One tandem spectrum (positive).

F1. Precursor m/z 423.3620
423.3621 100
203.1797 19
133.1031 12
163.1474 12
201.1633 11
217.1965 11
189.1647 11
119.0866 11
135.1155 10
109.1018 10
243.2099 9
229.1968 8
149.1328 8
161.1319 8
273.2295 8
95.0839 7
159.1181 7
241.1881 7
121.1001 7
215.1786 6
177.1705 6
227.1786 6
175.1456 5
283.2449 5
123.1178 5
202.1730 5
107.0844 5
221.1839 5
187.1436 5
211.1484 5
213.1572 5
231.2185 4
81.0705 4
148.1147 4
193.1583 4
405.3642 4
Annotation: The ion is C30H47O+. Retention 495 s.

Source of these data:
Sample origin: Mus musculus
Acquired on: Bruker impact HD (Q-TOF)
Preparation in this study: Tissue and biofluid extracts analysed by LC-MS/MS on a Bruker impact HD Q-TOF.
This injection: treatment: saline (vehicle control); time: embryonic day 17.5
Data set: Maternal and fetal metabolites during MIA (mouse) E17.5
